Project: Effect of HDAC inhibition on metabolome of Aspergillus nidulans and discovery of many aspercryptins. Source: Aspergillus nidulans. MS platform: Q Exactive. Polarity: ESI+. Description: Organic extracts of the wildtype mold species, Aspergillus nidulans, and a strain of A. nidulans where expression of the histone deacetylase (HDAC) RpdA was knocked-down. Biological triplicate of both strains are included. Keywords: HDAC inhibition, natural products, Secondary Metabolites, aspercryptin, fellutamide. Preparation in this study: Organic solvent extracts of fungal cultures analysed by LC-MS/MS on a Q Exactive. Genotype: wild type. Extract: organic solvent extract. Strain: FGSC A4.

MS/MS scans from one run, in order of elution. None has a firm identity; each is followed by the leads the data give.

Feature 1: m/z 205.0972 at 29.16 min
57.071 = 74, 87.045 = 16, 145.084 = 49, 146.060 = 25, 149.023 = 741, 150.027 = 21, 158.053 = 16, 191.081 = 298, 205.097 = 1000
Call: Ion formula probably C11H13N2O2+.

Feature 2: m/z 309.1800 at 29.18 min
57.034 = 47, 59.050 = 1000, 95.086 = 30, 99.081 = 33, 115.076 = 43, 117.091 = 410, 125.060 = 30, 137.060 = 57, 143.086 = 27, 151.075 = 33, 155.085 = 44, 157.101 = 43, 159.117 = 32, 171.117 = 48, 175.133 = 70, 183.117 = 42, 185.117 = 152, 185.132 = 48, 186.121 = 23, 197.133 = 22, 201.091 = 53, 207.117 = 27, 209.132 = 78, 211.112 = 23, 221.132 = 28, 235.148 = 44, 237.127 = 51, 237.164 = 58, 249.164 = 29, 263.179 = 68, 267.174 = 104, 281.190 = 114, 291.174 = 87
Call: Small ions: 117.091 C6H13O2+, 59.050 C3H7O+. Ranked ion formulas (unconfirmed): C16H25N2O4+ (score 0.13, explains 65%).

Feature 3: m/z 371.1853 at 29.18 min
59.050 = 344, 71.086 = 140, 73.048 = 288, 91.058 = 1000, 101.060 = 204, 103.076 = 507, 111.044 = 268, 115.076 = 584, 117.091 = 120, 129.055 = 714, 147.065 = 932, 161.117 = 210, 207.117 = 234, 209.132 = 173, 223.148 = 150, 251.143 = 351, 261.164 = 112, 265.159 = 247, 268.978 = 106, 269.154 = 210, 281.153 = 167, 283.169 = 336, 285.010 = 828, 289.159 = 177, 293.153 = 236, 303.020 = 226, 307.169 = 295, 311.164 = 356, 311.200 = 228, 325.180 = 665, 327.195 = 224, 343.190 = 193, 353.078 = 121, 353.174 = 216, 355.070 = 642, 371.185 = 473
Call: Ion formula C22H27O5+; adduct and structure open. Estimated probability 0.99.
Peak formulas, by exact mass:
- 371.185 = C22H27O5+ (precursor)
- 353.174 = C22H25O4+ (H2O lost)
- 343.190 = C21H27O4+ (CO lost)
- 327.195 = C21H27O3+ (CO2 lost)
- 325.180 = C21H25O3+ (CH2O2 lost)
- 311.164 = C20H23O3+ (C2H4O2 lost)
- 307.169 = C21H23O2+ (CH2O2 + H2O lost)
- 293.153 = C20H21O2+ (C2H6O3 lost)
- 289.159 = C21H21O+ (CH6O4 lost)
- 283.169 = C19H23O2+ (C3H4O3 lost)
- 281.153 = C19H21O2+ (C3H6O3 lost)
- 269.154 = C18H21O2+
- 265.159 = C19H21O+
- 261.164 = C20H21+
- 251.143 = C18H19O+
- 223.148 = C17H19+
- 209.132 = C16H17+
- 207.117 = C16H15+
- 161.117 = C8H17O3+
- 147.065 = C6H11O4+
- 129.055 = C6H9O3+
- 117.091 = C6H13O2+
- 115.076 = C6H11O2+
- 111.044 = C6H7O2+
- 103.076 = C5H11O2+
- 101.060 = C5H9O2+
- 71.086 = C5H11+
- 59.050 = C3H7O+

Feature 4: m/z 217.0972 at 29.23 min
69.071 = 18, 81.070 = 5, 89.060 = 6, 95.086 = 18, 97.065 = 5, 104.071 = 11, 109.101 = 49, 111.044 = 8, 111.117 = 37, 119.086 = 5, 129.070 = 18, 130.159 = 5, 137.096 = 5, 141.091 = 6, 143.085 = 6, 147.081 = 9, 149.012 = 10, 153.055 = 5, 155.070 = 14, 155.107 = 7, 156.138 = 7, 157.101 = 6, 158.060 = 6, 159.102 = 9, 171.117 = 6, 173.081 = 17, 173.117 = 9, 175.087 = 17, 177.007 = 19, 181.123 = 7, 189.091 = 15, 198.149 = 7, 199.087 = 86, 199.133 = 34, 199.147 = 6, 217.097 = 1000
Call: Ion C12H13N2O2+, likely [M+H]+ of C12H12N2O2; structure open.

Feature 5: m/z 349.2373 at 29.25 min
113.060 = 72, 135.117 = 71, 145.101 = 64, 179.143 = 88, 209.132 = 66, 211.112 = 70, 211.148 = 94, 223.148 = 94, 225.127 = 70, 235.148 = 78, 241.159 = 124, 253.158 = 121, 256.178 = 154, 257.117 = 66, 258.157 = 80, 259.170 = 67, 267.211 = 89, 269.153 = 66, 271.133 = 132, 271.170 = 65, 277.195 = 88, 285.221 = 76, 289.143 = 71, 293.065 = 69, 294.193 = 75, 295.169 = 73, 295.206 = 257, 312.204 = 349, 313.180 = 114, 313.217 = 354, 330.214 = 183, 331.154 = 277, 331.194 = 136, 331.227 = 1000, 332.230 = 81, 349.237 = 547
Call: Ion C21H33O4+, likely [M+H]+ of C21H32O4; structure open. Likely class: Steroids and steroid derivatives. Estimated probability 0.89.
Peak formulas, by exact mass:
- 349.237 = C21H33O4+ (precursor)
- 331.227 = C21H31O3+ (H2O lost)
- 313.217 = C21H29O2+ (2 H2O lost)
- 295.206 = C21H27O+ (3 H2O lost)
- 285.221 = C20H29O+ (CH2O2 + H2O lost)
- 277.195 = C21H25+ (H8O4 lost)
- 271.170 = C18H23O2+ (C3H10O2 lost)
- 269.153 = C18H21O2+ (C3H12O2 lost)
- 267.211 = C20H27+ (CH6O4 lost)
- 259.170 = C17H23O2+ (C4H10O2 lost)
- 253.158 = C18H21O+ (C3H12O3 lost)
- 235.148 = C18H19+
- 179.143 = C12H19O+
- 145.101 = C11H13+
- 135.117 = C10H15+
- 113.060 = C6H9O2+
Structure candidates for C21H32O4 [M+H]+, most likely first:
- 0.34 Alfadolone, CC12CC(=O)C3C(CCC4CC(O)CCC43C)C1CCC2C(=O)CO
- 0.24 CC(=O)C1(O)CCC2C3CCC4CC(O)CCC4(C)C3C(=O)CC21C
- 0.05 5beta-dihydrocorticosterone, CC12CC(O)C3C(CCC4CC(=O)CCC43C)C1CCC2C(=O)CO
- 0.37 not listed

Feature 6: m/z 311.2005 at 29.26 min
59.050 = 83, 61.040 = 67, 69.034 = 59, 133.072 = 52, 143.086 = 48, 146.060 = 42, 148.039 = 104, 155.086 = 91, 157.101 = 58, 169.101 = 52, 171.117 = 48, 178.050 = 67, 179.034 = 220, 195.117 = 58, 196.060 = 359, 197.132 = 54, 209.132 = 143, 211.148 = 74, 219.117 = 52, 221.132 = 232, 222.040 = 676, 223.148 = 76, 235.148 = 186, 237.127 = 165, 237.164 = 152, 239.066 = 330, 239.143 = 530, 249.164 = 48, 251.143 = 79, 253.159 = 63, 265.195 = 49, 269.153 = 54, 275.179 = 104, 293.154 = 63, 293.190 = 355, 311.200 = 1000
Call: Ion formula C21H27O2+; adduct and structure open. Estimated probability 0.98.
Peak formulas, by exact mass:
- 311.200 = C21H27O2+ (precursor)
- 293.190 = C21H25O+ (H2O lost)
- 275.179 = C21H23+ (2 H2O lost)
- 269.153 = C18H21O2+ (C3H6 lost)
- 265.195 = C20H25+ (CH2O2 lost)
- 253.159 = C18H21O+ (C3H6O lost)
- 251.143 = C18H19O+ (C3H8O lost)
- 249.164 = C19H21+ (C2H6O2 lost)
- 239.143 = C17H19O+ (C4H8O lost)
- 237.164 = C18H21+ (C3H6O2 lost)
- 237.127 = C17H17O+ (C4H10O lost)
- 235.148 = C18H19+ (C3H8O2 lost)
- 223.148 = C17H19+ (C4H8O2 lost)
- 221.132 = C17H17+ (C4H10O2 lost)
- 211.148 = C16H19+
- 209.132 = C16H17+
- 197.132 = C15H17+
- 195.117 = C15H15+
- 171.117 = C13H15+
- 169.101 = C13H13+
- 157.101 = C12H13+
- 155.086 = C12H11+
- 143.086 = C11H11+
- 69.034 = C4H5O+
- 59.050 = C3H7O+

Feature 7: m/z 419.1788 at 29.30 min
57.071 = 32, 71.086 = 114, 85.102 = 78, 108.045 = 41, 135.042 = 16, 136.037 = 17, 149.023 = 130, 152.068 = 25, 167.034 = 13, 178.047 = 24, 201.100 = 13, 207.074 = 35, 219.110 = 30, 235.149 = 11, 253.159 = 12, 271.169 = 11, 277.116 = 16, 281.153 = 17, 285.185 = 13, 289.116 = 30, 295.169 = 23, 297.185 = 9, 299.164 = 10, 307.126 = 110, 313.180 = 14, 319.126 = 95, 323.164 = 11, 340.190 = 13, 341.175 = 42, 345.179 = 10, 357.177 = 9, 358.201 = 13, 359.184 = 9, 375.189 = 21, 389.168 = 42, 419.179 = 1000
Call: Mass differences fit CH2O to 389.168, CO2 to 375.189. Small ions: 108.045 C6H6NO+, 85.102 C6H13+, 71.086 C5H11+, 57.071 C4H9+. Ranked ion formulas (unconfirmed): C19H28N2NaO7+ (score 0.15, explains 93%).

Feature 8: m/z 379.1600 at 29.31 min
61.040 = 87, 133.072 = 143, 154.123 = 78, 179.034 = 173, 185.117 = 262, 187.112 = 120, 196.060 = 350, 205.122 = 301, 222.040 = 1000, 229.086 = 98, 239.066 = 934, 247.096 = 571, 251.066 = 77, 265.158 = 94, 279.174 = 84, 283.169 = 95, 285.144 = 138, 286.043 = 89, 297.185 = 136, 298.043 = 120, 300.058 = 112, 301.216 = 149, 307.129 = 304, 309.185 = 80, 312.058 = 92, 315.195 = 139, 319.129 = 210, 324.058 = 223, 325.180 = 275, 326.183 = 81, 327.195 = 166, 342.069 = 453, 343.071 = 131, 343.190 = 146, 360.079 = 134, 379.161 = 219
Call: Probably not a sample metabolite as such: calcium adduct ion, CaC17H29N3O2S+. Estimated probability 0.60.
